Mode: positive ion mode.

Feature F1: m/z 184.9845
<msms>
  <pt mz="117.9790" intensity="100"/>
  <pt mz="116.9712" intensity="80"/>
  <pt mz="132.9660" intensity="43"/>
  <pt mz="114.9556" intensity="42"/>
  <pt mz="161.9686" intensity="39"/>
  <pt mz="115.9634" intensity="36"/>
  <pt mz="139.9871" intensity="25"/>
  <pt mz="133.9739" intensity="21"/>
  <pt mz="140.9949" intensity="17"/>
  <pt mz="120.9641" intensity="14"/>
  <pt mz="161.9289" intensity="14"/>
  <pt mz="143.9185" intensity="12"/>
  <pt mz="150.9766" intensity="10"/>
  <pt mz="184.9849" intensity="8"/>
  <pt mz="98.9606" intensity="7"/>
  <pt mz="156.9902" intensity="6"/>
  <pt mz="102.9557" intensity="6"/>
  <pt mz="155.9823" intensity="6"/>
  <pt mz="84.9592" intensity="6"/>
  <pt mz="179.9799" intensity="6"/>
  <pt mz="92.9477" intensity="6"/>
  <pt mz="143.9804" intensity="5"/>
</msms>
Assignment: Reads as inorganic or metal-containing ion. Elutes at 616 s.

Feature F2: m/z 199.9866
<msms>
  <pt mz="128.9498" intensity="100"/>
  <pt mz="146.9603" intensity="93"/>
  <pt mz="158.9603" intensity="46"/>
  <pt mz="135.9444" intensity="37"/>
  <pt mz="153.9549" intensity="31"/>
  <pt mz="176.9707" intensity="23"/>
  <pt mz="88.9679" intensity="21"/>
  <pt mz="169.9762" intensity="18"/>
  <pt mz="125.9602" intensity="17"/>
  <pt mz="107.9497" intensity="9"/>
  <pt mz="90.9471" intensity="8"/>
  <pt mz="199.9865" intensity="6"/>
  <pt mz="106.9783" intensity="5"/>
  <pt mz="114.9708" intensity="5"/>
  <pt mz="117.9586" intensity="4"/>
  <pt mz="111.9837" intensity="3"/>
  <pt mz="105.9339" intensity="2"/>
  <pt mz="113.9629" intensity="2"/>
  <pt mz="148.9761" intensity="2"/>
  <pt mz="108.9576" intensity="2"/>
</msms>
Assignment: Reads as inorganic or metal-containing ion. Elutes at 569 s.

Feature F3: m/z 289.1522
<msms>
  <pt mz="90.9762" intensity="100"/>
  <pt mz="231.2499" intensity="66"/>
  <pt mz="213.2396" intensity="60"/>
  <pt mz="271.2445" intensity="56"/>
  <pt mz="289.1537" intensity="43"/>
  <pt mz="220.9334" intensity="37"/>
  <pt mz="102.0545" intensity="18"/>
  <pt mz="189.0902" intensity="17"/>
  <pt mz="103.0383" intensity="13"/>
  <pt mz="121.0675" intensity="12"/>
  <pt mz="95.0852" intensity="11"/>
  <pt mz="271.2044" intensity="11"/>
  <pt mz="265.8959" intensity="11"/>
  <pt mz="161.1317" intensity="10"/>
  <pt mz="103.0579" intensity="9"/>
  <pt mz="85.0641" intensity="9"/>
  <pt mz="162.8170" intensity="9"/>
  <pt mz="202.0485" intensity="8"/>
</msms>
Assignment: Ion formula probably C12H27NaO4P+. This scan alone may not settle the call. Some main peaks are unassigned, so the spectrum may be mixed. Elutes at 606 s.

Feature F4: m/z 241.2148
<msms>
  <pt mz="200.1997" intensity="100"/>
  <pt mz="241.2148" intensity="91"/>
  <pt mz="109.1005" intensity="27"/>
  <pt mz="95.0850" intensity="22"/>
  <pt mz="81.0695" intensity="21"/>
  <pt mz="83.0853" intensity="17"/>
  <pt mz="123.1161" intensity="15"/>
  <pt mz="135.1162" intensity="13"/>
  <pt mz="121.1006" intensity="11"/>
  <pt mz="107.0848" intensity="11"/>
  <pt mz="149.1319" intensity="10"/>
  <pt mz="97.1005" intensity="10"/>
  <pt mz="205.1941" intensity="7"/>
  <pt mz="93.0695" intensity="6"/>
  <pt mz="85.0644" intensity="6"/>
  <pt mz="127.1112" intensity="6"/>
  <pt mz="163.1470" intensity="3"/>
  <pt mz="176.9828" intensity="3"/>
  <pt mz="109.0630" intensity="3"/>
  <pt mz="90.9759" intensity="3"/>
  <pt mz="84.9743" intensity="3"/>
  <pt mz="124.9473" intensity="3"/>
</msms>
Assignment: The ion is C15H29O2+. Elutes at 610 s.
Peaks: 81.0695 = C6H9+ | 83.0853 = C6H11+ | 85.0644 = C5H9O+ | 93.0695 = C7H9+ | 95.0850 = C7H11+ | 97.1005 = C7H13+ | 107.0848 = C8H11+ | 109.1005 = C8H13+ | 121.1006 = C9H13+ | 123.1161 = C9H15+ | 127.1112 = C8H15O+ | 205.1941 = C15H25+ loss of 2 H2O | 241.2148 = C15H29O2+ (precursor)

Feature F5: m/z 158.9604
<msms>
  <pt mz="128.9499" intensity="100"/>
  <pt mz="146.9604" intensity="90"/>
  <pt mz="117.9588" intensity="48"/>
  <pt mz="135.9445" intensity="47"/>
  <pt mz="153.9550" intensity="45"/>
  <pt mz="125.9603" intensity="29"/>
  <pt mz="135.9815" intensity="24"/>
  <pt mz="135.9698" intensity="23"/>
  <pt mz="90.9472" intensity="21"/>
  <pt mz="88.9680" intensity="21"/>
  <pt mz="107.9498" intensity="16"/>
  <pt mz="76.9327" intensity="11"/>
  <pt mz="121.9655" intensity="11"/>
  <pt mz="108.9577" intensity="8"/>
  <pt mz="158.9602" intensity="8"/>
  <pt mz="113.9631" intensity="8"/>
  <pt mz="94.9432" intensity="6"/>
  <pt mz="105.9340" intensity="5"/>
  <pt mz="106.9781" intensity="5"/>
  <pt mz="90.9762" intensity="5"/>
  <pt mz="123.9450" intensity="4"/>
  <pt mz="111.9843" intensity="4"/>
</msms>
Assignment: Reads as inorganic or metal-containing ion. Elutes at 562 s.

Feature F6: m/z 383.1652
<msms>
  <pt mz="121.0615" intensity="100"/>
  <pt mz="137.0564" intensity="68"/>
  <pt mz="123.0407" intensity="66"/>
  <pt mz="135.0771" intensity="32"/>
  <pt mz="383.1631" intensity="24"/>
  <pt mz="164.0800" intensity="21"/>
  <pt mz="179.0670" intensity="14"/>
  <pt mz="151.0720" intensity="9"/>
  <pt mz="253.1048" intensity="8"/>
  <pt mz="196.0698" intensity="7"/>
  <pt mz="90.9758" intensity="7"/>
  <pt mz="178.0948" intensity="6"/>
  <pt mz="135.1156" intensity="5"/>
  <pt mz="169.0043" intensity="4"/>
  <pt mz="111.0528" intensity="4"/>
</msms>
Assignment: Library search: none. Tentative formulas, best first: C17H28NaO8+ 0.54. Top candidate: [M+Na]+ of C17H28O8. If C17H28NaO8+: fragment formulas: 253.1048 C13H17O5+, 179.0670 C8H12NaO3+, 151.0720 C7H12NaO2+, 137.0564 C6H10NaO2+, 135.1156 C10H15+, 135.0771 C7H12NaO+, 123.0407 C5H8NaO2+, 121.0615 C6H10NaO+. Elutes at 582 s.

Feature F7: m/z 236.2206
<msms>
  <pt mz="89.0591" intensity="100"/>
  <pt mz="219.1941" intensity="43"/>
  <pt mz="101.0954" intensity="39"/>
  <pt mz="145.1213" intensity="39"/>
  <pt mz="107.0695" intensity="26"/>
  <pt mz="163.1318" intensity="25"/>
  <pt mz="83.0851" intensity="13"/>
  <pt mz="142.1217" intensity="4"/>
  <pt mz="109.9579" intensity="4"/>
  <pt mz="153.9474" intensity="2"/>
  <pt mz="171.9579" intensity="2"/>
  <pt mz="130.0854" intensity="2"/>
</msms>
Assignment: [M+NH4]+ of C12H26O3, probably 1-[2-(2-butoxyethoxy)ethoxy]butane, CCCCOCCOCCOCCCC. Class: Organooxygen compounds. Elutes at 585 s.
Possible structures for C12H26O3 [M+NH4]+ (probability): 1-[2-(2-butoxyethoxy)ethoxy]butane, CCCCOCCOCCOCCCC 80% | something else 20%
Peaks: 83.0851 = C6H11+ | 101.0954 = C6H13O+ | 107.0695 = C4H11O3+ | 163.1318 = C8H19O3+ loss of C4H11N | 219.1941 = C12H27O3+ loss of NH3

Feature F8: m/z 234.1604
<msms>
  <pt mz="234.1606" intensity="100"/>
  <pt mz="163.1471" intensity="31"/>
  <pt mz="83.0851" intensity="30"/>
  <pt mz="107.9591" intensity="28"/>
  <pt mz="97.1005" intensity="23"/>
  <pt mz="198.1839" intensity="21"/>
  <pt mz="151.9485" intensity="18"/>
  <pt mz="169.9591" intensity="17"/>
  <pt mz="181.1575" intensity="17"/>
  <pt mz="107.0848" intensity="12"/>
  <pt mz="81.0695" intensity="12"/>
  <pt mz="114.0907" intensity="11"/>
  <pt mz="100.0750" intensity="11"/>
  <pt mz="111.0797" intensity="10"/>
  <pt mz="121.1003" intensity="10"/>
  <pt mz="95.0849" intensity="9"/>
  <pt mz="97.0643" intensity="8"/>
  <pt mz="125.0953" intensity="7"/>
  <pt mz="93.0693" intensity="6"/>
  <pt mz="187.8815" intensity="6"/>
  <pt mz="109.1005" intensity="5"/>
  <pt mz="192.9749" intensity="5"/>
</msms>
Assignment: Ion formula probably C12H25ClNO+. Elutes at 576 s.
Peaks: 81.0695 = C6H9+ | 83.0851 = C6H11+ | 93.0693 = C7H9+ | 95.0849 = C7H11+ | 97.0643 = C6H9O+ | 97.1005 = C7H13+ | 100.0750 = C5H10NO+ | 107.0848 = C8H11+ | 109.1005 = C8H13+ | 111.0797 = C7H11O+ | 114.0907 = C6H12NO+ | 121.1003 = C9H13+ | 125.0953 = C8H13O+ | 198.1839 = C12H24NO+ loss of HCl | 234.1606 = C12H25ClNO+ (precursor)

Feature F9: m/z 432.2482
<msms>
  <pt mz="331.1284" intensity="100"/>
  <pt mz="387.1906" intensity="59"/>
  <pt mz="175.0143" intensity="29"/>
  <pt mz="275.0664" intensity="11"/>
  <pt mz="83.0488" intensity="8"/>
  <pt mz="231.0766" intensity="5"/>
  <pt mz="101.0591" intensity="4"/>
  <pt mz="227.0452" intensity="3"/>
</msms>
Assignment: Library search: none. Tentative formulas, best first: C21H39NO6P+ 0.58. If C21H39NO6P+: peaks explained: 387.1906 C19H32O6P+, 331.1284 C15H24O6P+, 275.0664 C11H16O6P+, 231.0766 C10H16O4P+, 175.0143 C6H8O4P+, 83.0488 C5H7O+. Mass differences fit C2H7N to 387.1906. Elutes at 562 s.

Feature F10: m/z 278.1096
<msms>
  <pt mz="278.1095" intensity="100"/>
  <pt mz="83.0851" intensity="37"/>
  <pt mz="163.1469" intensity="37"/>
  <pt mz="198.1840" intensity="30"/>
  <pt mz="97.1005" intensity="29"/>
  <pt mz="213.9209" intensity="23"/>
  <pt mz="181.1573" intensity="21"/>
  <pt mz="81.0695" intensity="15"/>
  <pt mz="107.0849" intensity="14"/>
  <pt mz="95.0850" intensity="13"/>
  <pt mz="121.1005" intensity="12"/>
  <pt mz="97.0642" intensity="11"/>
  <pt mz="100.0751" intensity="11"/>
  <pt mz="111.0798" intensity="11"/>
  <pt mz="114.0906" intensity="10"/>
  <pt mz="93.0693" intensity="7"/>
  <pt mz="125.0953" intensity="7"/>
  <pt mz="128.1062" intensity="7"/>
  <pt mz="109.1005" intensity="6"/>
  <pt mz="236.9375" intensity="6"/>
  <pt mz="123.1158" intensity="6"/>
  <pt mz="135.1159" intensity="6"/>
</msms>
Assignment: Ion formula probably C12H25BrNO+. Elutes at 585 s.
Possible structures for C12H24BrNO [M+H]+ (probability): 12-bromododecanamide, NC(=O)CCCCCCCCCCCBr 37% | something else 63%
Peaks: 81.0695 = C6H9+ | 83.0851 = C6H11+ | 93.0693 = C7H9+ | 95.0850 = C7H11+ | 97.0642 = C6H9O+ | 97.1005 = C7H13+ | 100.0751 = C5H10NO+ | 107.0849 = C8H11+ | 109.1005 = C8H13+ | 111.0798 = C7H11O+ | 114.0906 = C6H12NO+ | 121.1005 = C9H13+ | 123.1158 = C9H15+ | 125.0953 = C8H13O+ | 128.1062 = C7H14NO+ | 135.1159 = C10H15+ | 198.1840 = C12H24NO+ loss of HBr | 278.1095 = C12H25BrNO+ (precursor)

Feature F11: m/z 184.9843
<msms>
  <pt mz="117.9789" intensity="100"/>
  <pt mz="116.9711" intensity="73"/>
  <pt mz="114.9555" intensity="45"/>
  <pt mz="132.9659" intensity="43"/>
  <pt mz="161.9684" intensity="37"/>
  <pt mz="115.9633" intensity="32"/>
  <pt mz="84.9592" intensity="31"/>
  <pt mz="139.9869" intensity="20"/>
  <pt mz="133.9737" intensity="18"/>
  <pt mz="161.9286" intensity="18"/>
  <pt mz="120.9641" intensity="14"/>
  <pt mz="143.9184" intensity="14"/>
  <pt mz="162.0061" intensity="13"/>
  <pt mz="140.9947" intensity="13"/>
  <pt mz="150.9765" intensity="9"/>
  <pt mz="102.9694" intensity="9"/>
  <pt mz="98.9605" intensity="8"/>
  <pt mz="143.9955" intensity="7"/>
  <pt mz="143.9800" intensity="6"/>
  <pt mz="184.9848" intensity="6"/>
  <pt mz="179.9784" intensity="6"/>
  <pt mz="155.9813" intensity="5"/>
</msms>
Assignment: Reads as inorganic or metal-containing ion. Elutes at 581 s.

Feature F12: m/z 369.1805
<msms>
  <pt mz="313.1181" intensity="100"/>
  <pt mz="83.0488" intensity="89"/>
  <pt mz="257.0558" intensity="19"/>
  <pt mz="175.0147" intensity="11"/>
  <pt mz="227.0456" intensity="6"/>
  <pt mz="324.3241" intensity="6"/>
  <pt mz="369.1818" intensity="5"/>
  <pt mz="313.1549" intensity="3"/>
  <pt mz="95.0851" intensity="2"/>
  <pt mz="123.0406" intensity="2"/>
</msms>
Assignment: Ion formula probably C19H30O5P+. Elutes at 599 s.
Possible structures for C19H29O5P [M+H]+ (probability): CC(C)(C)c1ccc(OP2(=O)OCC3(COC3)CO2)c(C(C)(C)C)c1 (in silico) 14% | something else 86%
Peaks: 83.0488 = C5H7O+ | 175.0147 = C6H8O4P+ | 227.0456 = C10H12O4P+ | 257.0558 = C11H14O5P+ | 313.1181 = C15H22O5P+ loss of C4H8 | 369.1818 = C19H30O5P+ (precursor)

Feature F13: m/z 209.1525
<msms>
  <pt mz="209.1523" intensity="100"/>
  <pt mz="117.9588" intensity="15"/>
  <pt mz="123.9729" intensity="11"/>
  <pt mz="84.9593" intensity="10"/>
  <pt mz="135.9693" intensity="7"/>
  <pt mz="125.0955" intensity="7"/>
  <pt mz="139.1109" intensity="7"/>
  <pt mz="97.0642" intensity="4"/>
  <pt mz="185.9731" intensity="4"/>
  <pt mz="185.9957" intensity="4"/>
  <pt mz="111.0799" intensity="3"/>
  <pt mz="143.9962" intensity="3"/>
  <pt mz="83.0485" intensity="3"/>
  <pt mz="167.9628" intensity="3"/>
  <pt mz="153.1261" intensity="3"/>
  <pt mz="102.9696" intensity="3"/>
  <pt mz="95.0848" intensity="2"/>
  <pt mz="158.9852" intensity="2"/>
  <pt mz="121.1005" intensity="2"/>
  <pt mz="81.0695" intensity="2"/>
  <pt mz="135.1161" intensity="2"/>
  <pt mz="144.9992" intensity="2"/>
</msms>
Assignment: Ion formula probably C13H21O2+. Elutes at 611 s.

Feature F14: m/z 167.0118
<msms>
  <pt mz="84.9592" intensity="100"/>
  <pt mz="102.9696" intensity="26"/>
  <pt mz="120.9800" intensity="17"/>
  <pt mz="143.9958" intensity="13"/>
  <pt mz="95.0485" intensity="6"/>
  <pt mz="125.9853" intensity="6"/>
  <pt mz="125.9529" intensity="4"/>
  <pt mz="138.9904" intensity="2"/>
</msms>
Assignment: Reads as inorganic or metal-containing ion. Elutes at 576 s.

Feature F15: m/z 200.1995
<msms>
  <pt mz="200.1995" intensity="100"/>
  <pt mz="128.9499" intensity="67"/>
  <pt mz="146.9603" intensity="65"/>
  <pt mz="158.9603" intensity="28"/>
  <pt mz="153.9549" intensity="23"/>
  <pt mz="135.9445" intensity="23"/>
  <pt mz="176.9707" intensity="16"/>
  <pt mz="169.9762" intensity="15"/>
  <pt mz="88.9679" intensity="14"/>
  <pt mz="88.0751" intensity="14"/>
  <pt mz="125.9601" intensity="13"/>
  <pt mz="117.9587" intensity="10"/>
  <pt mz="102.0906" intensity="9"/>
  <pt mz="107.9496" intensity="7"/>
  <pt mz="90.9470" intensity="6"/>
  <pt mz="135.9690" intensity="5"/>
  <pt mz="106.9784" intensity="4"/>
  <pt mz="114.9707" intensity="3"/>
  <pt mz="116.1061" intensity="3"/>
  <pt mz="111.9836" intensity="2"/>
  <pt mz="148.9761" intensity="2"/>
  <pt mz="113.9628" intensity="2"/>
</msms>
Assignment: Ion formula probably C12H26NO+. Some main peaks are unassigned, so the spectrum may be mixed. Elutes at 597 s.

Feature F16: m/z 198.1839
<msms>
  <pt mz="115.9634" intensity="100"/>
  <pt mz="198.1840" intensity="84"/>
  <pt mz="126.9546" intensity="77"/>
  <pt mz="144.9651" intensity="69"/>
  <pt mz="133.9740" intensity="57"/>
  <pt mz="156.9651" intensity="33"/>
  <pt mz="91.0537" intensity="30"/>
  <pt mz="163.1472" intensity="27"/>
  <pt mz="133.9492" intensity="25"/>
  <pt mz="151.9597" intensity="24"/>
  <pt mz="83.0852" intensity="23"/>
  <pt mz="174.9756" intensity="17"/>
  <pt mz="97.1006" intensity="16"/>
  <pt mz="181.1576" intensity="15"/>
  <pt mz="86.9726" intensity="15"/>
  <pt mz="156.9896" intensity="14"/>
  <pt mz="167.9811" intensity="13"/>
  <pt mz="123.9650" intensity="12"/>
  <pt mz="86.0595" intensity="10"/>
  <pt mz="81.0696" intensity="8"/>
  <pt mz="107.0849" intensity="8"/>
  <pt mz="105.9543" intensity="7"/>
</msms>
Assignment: Ion formula probably C12H24NO+. Some main peaks are unassigned, so the spectrum may be mixed. Elutes at 564 s.

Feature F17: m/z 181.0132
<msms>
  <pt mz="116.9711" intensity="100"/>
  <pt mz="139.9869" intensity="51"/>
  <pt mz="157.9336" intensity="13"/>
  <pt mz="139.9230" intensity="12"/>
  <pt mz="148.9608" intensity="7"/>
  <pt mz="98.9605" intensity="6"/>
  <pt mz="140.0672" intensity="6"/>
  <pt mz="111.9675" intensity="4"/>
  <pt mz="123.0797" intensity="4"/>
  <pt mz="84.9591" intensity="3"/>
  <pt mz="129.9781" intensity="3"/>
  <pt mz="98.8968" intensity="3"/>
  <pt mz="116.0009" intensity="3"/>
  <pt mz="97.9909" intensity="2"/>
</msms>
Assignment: Reads as inorganic or metal-containing ion. Elutes at 578 s.

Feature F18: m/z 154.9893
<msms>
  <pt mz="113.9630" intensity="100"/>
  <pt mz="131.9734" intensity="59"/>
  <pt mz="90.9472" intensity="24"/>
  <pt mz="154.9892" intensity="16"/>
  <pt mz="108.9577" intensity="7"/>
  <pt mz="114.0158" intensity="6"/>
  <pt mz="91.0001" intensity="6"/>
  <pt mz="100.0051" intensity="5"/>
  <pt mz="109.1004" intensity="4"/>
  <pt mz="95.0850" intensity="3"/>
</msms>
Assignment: Probably not a sample metabolite as such: iron adduct ion, FeC4H7N2O+. Elutes at 567 s.

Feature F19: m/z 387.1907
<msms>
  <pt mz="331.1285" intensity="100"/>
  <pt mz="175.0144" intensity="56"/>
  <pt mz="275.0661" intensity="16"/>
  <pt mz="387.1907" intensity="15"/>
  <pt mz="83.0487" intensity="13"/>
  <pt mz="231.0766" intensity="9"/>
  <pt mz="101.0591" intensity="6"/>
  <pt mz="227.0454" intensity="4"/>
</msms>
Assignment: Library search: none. Tentative formulas, best first: C19H32O6P+ 0.59; C24H28NaO3+ 0.09. If C19H32O6P+: peaks explained: 331.1285 C15H24O6P+, 275.0661 C11H16O6P+, 231.0766 C10H16O4P+, 175.0144 C6H8O4P+, 101.0591 C5H9O2+, 83.0487 C5H7O+. Mass differences fit C4H8 to 331.1285. Elutes at 562 s.

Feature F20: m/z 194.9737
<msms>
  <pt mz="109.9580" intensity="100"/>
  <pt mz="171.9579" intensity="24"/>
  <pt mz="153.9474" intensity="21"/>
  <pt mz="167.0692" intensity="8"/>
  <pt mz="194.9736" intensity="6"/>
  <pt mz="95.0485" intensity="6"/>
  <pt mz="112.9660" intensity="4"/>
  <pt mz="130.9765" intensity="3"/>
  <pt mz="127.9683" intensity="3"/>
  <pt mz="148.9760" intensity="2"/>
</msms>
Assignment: Reads as inorganic or metal-containing ion. Elutes at 587 s.

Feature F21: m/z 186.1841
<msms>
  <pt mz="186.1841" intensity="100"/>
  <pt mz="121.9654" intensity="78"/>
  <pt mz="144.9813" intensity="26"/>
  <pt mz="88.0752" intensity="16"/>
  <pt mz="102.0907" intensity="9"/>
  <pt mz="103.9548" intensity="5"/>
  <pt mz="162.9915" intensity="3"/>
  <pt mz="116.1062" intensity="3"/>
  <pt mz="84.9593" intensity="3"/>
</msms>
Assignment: C11H24NO+; most likely C11H23NO as [M+H]+. No structure assigned. Elutes at 566 s.

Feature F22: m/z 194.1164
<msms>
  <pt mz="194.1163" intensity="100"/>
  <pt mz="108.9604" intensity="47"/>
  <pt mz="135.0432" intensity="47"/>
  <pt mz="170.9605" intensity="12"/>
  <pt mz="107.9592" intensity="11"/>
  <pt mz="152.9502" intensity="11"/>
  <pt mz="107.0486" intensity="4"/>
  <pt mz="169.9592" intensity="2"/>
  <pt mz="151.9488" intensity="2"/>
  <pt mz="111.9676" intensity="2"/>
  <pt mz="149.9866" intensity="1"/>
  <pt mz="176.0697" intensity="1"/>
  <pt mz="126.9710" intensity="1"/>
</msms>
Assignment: The ion is C11H16NO2+. Elutes at 616 s.

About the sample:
MS platform: Q Exactive
Sample: run type: blank
Dataset: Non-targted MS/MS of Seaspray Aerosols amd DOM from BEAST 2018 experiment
